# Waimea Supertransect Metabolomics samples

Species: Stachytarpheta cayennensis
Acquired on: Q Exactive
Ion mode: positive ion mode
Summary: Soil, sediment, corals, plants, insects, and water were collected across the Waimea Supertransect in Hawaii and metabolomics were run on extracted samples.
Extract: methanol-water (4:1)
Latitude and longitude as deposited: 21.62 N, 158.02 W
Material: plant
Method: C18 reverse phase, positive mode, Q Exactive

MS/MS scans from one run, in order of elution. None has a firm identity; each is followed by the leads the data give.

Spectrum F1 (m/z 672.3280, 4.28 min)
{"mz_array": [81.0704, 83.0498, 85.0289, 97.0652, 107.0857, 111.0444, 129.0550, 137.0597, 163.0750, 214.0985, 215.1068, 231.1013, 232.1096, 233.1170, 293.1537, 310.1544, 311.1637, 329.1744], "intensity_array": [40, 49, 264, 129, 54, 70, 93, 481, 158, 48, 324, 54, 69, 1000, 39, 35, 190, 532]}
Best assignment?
Formula candidates: C38H46N3O8+, score 0.08. Low-mass fragments fit 129.0550 C6H9O3+, 111.0444 C6H7O2+, 107.0857 C8H11+, 97.0652 C6H9O+, 85.0289 C4H5O2+.

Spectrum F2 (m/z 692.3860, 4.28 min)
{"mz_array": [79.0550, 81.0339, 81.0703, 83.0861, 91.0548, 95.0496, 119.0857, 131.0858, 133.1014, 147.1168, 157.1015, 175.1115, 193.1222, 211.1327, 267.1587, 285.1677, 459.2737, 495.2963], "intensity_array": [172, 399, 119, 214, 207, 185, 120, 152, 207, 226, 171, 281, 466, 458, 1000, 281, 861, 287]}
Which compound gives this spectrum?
Likely the lipid MGDG 24:4;O4 (C33H54O14, [M+NH4]+).
Assigned peaks: 495.2963: C27H43O8+; 267.1587: C15H23O4+; 211.1327: C12H19O3+; 193.1222: C12H17O2+; 175.1115: C12H15O+; 157.1015: C12H13+; 147.1168: C11H15+; 133.1014: C10H13+; 131.0858: C10H11+; 119.0857: C9H11+; 95.0496: C6H7O+; 91.0548: C7H7+; 83.0861: C6H11+; 81.0703: C6H9+; 81.0339: C5H5O+; 79.0550: C6H7+

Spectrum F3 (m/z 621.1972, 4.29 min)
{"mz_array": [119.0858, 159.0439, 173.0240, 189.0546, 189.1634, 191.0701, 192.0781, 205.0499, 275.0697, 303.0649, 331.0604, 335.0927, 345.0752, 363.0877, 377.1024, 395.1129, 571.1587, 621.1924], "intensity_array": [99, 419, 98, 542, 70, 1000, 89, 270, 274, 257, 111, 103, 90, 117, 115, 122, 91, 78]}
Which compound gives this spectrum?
Formula candidates: C34H29N4O8+, score 0.32. Low-mass fragments fit 119.0858 C9H11+.

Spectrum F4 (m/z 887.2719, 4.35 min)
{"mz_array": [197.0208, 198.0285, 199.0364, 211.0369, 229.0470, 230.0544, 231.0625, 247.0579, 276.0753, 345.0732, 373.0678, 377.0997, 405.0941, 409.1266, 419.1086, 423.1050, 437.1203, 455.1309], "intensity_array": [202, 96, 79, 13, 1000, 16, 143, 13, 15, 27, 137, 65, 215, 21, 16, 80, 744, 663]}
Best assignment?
Tentative composition C44H48NaO18+.
Assigned peaks: 455.1309: C22H24NaO9+; 437.1203: C22H22NaO8+; 423.1050: C21H20NaO8+; 405.0941: C21H18NaO7+; 377.0997: C20H18NaO6+; 373.0678: C20H14NaO6+; 231.0625: C11H12NaO4+; 229.0470: C11H10NaO4+; 199.0364: C10H8NaO3+; 197.0208: C10H6NaO3+

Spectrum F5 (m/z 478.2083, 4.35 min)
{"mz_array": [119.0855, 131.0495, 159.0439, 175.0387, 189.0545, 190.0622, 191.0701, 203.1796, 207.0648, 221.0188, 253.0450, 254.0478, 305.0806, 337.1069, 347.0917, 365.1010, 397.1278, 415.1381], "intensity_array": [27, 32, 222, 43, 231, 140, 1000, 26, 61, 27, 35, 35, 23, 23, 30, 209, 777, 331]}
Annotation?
Ion C24H32NO9+, likely [M+NH4]+ of C24H28O9; structure open.
Assigned peaks: 415.1381: C22H23O8+ (loss of C2H9NO); 397.1278: C22H21O7+ (loss of C2H11NO2); 207.0648: C11H11O4+; 191.0701: C11H11O3+; 190.0622: C11H10O3+•; 189.0545: C11H9O3+; 175.0387: C10H7O3+; 159.0439: C10H7O2+

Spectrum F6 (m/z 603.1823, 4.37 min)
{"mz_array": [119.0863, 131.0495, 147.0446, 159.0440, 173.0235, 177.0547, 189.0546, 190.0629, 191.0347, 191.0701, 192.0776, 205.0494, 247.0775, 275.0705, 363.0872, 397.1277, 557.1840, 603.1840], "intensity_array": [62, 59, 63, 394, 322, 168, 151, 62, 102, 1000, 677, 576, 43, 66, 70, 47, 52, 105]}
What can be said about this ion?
Ion C31H32NaO11+, likely [M+Na]+ of C31H32O11; structure open. A better scan would help confirm this.
Candidates for C31H32O11 [M+Na]+, with the chance of each: COc1cc(C(=O)C(CO)Oc2c(OC)cc(C3Oc4c(OC)cc(C=CC=O)cc4C3CO)cc2OC)ccc1O (in silico) (13%); none of these (87%)
Assigned peaks: 603.1840: C31H32NaO11+ (precursor); 397.1277: C22H21O7+; 363.0872: C21H15O6+; 275.0705: C18H11O3+; 205.0494: C11H9O4+; 192.0776: C11H12O3+•; 191.0701: C11H11O3+; 191.0347: C10H7O4+; 189.0546: C11H9O3+; 177.0547: C10H9O3+; 159.0440: C10H7O2+; 147.0446: C9H7O2+; 131.0495: C9H7O+; 119.0863: C9H11+

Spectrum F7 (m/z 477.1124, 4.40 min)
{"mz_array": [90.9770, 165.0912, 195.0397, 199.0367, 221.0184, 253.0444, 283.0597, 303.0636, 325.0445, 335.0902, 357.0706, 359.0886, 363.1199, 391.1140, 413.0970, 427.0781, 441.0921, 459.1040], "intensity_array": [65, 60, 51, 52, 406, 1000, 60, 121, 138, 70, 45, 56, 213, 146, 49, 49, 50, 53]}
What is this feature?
Mass differences fit C3H2O3 to 391.1140. Low-mass fragments fit 165.0912 C10H13O2+.

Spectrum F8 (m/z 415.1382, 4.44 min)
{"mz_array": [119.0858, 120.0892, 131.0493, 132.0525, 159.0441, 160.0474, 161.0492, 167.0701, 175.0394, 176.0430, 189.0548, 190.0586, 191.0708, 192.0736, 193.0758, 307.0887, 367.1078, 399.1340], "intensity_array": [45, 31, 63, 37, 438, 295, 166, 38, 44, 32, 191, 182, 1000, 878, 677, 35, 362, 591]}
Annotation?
Tentative composition C22H23O8+. Some main peaks are unassigned, so the spectrum may be mixed.

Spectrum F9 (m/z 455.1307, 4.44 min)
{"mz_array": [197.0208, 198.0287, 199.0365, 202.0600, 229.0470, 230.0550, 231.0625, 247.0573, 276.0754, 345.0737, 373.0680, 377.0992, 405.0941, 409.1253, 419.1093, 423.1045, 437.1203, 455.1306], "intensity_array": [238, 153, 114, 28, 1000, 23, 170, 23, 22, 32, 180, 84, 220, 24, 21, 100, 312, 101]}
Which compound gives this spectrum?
Tentative composition C22H24NaO9+.
Assigned peaks: 455.1306: C22H24NaO9+ (precursor); 437.1203: C22H22NaO8+ (loss of H2O); 423.1045: C21H20NaO8+ (loss of CH4O); 377.0992: C20H18NaO6+ (loss of C2H6O3); 231.0625: C11H12NaO4+; 229.0470: C11H10NaO4+; 199.0365: C10H8NaO3+; 198.0287: C10H7NaO3+•; 197.0208: C10H6NaO3+

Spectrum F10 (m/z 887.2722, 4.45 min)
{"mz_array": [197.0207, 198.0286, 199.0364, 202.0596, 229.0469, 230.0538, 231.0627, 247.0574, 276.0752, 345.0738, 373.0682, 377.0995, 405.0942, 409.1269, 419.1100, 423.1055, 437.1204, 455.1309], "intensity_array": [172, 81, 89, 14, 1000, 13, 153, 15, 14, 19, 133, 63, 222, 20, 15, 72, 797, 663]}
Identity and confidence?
Tentative composition C44H48NaO18+.
Assigned peaks: 455.1309: C22H24NaO9+; 437.1204: C22H22NaO8+; 423.1055: C21H20NaO8+; 405.0942: C21H18NaO7+; 377.0995: C20H18NaO6+; 373.0682: C20H14NaO6+; 231.0627: C11H12NaO4+; 229.0469: C11H10NaO4+; 199.0364: C10H8NaO3+; 197.0207: C10H6NaO3+

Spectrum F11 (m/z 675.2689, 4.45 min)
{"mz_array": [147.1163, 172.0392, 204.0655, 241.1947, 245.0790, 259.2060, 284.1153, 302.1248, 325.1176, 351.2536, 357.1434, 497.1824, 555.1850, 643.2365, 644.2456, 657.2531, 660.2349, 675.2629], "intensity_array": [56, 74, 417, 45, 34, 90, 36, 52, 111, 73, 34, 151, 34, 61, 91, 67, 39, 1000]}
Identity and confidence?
No confident match or formula.

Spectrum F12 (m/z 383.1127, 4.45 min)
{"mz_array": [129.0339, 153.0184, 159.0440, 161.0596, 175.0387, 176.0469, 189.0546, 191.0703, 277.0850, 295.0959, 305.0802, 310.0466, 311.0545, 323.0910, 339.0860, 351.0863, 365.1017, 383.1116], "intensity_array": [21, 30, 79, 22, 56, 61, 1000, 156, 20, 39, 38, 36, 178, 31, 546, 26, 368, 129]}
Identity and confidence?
Ion formula C21H19O7+; adduct and structure open. A better scan would help confirm this.
Assigned peaks: 383.1116: C21H19O7+ (precursor); 365.1017: C21H17O6+ (loss of H2O); 339.0860: C19H15O6+ (loss of C2H4O); 311.0545: C17H11O6+ (loss of C4H8O); 191.0703: C11H11O3+; 189.0546: C11H9O3+; 175.0387: C10H7O3+; 159.0440: C10H7O2+

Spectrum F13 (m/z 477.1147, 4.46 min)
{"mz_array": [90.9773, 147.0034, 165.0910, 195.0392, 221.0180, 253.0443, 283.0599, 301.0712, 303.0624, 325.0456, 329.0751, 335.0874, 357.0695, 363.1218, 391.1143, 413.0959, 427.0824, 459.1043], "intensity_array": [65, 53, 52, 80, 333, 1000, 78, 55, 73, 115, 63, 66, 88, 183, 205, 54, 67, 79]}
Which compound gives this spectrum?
Mass differences fit C3H2O3 to 391.1143.

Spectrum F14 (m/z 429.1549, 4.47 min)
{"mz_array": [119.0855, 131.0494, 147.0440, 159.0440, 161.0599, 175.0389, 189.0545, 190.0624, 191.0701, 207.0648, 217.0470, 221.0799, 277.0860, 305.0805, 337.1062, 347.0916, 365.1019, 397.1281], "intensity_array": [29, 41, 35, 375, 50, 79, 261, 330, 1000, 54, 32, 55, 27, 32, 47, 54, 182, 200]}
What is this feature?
Ion C23H25O8+, likely [M+H]+ of C23H24O8; structure open.
Candidates for C23H24O8 [M+H]+, with the chance of each: COC(=O)C=Cc1ccc(OCOc2ccc(C=CC(=O)OC)cc2OC)c(OC)c1 (18%); COC(=O)C=Cc1cc(OC)c2c(c1)C(C(=O)OC)C(c1ccc(OC)c(OC)c1)O2 (7%); none of these (75%)
Assigned peaks: 397.1281: C22H21O7+ (loss of CH4O); 365.1019: C21H17O6+ (loss of C2H8O2); 347.0916: C21H15O5+ (loss of C2H10O3); 207.0648: C11H11O4+; 191.0701: C11H11O3+; 190.0624: C11H10O3+•; 189.0545: C11H9O3+; 175.0389: C10H7O3+; 161.0599: C10H9O2+; 159.0440: C10H7O2+; 131.0494: C9H7O+

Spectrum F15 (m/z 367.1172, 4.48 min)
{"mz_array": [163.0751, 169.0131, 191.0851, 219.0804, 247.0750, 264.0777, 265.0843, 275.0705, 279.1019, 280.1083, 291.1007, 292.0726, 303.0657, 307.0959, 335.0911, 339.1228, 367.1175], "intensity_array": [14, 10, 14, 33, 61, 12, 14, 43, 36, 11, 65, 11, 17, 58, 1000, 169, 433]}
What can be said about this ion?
Tentative composition C21H19O6+.
Assigned peaks: 367.1175: C21H19O6+ (precursor); 339.1228: C20H19O5+ (loss of CO); 335.0911: C20H15O5+ (loss of CH4O); 275.0705: C18H11O3+ (loss of C3H8O3); 247.0750: C17H11O2+

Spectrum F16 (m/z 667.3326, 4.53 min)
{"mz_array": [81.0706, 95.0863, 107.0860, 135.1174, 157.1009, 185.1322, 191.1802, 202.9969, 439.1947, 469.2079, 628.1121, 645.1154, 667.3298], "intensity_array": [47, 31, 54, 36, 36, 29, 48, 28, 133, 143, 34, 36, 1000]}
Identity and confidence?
Low-mass fragments fit 157.1009 C12H13+, 135.1174 C10H15+, 107.0860 C8H11+.

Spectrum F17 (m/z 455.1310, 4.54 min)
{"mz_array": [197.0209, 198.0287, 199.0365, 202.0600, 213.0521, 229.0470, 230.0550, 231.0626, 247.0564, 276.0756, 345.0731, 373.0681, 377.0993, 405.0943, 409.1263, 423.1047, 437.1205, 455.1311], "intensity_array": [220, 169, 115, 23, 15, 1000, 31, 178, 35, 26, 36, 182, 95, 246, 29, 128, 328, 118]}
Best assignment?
Tentative composition C22H24NaO9+.
Assigned peaks: 455.1311: C22H24NaO9+ (precursor); 437.1205: C22H22NaO8+ (loss of H2O); 423.1047: C21H20NaO8+ (loss of CH4O); 377.0993: C20H18NaO6+ (loss of C2H6O3); 231.0626: C11H12NaO4+; 229.0470: C11H10NaO4+; 199.0365: C10H8NaO3+; 198.0287: C10H7NaO3+•; 197.0209: C10H6NaO3+

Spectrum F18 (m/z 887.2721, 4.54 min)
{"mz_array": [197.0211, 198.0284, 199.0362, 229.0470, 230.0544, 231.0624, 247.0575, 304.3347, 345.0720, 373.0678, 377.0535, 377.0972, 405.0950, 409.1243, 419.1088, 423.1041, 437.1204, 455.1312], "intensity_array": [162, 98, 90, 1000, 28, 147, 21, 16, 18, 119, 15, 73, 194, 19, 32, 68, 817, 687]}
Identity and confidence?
Tentative composition C44H48NaO18+.
Assigned peaks: 455.1312: C22H24NaO9+; 437.1204: C22H22NaO8+; 405.0950: C21H18NaO7+; 373.0678: C20H14NaO6+; 231.0624: C11H12NaO4+; 229.0470: C11H10NaO4+; 199.0362: C10H8NaO3+; 197.0211: C10H6NaO3+

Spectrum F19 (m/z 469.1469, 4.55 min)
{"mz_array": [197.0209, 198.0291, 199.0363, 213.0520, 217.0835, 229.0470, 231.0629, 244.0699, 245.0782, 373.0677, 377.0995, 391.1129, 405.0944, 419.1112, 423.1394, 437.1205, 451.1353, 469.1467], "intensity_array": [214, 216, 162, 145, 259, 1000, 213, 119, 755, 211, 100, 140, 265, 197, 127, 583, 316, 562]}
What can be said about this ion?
Tentative composition C23H26NaO9+. May be an in-source fragment.
Assigned peaks: 469.1467: C23H26NaO9+ (precursor); 437.1205: C22H22NaO8+ (loss of CH4O); 377.0995: C20H18NaO6+ (loss of C3H8O3); 245.0782: C12H14NaO4+; 231.0629: C11H12NaO4+; 229.0470: C11H10NaO4+; 217.0835: C11H14NaO3+; 213.0520: C11H10NaO3+; 199.0363: C10H8NaO3+; 198.0291: C10H7NaO3+•; 197.0209: C10H6NaO3+

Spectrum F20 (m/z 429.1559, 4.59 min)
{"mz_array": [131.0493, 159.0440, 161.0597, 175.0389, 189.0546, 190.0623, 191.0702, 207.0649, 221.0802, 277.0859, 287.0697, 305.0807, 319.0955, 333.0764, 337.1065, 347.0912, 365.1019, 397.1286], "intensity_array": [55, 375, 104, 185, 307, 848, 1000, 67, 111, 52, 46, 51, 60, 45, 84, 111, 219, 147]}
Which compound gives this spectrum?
Reads as calcium adduct ion (CaC16H34O8Cl+).

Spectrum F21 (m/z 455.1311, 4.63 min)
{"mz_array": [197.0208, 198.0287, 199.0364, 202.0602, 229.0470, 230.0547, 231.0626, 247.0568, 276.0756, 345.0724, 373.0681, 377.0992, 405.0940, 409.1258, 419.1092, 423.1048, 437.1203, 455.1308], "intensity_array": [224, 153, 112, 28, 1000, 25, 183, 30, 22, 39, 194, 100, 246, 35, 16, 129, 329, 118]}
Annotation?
Tentative composition C22H24NaO9+.
Assigned peaks: 455.1308: C22H24NaO9+ (precursor); 437.1203: C22H22NaO8+ (loss of H2O); 423.1048: C21H20NaO8+ (loss of CH4O); 377.0992: C20H18NaO6+ (loss of C2H6O3); 231.0626: C11H12NaO4+; 229.0470: C11H10NaO4+; 199.0364: C10H8NaO3+; 198.0287: C10H7NaO3+•; 197.0208: C10H6NaO3+

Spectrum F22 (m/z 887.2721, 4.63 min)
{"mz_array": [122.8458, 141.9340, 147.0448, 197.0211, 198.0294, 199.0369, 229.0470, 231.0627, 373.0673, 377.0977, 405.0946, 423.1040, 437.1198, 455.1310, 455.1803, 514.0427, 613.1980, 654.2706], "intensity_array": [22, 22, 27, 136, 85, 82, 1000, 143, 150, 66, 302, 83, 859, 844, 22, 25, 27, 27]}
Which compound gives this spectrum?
Tentative composition C44H48NaO18+.
Assigned peaks: 455.1310: C22H24NaO9+; 405.0946: C21H18NaO7+; 231.0627: C11H12NaO4+; 229.0470: C11H10NaO4+; 199.0369: C10H8NaO3+; 197.0211: C10H6NaO3+

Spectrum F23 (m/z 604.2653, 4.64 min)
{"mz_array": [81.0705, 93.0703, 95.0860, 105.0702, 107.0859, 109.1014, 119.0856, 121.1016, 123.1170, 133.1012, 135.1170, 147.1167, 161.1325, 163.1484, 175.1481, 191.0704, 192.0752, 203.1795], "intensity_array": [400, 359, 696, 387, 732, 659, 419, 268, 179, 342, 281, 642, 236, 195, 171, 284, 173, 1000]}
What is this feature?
Formula candidates: C33H38N3O8+, score 0.21. Low-mass fragments fit 163.1484 C12H19+, 161.1325 C12H17+, 147.1167 C11H15+, 135.1170 C10H15+, 133.1012 C10H13+, 123.1170 C9H15+, 121.1016 C9H13+, 119.0856 C9H11+, 109.1014 C8H13+, 107.0859 C8H11+, 105.0702 C8H9+, 95.0860 C7H11+, 93.0703 C7H9+, 81.0705 C6H9+.

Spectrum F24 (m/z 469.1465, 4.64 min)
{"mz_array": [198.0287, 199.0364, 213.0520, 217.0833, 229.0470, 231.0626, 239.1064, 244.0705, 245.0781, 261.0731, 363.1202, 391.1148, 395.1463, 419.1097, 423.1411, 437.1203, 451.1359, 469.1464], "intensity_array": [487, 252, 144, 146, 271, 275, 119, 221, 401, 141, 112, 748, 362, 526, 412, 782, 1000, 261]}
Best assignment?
Tentative composition C23H26NaO9+. May be an in-source fragment.
Assigned peaks: 469.1464: C23H26NaO9+ (precursor); 451.1359: C23H24NaO8+ (loss of H2O); 437.1203: C22H22NaO8+ (loss of CH4O); 423.1411: C22H24NaO7+ (loss of CH2O2); 395.1463: C21H24NaO6+ (loss of C2H2O3); 391.1148: C21H20NaO6+ (loss of C2H6O3); 363.1202: C20H20NaO5+; 261.0731: C12H14NaO5+; 245.0781: C12H14NaO4+; 244.0705: C12H13NaO4+•; 239.1064: C16H15O2+; 231.0626: C11H12NaO4+; 229.0470: C11H10NaO4+; 217.0833: C11H14NaO3+; 213.0520: C11H10NaO3+; 199.0364: C10H8NaO3+; 198.0287: C10H7NaO3+•

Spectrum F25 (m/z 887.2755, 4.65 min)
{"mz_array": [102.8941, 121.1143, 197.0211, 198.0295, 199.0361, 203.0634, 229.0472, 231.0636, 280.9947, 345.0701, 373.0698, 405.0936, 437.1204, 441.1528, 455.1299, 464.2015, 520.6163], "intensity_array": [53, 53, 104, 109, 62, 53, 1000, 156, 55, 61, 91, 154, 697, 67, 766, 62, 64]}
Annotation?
Tentative composition C44H48NaO18+.
Assigned peaks: 455.1299: C31H19O4+; 441.1528: C22H26NaO8+; 437.1204: C22H22NaO8+; 373.0698: C20H14NaO6+; 231.0636: C11H12NaO4+; 229.0472: C11H10NaO4+; 199.0361: C10H8NaO3+; 198.0295: C10H7NaO3+•; 197.0211: C10H6NaO3+
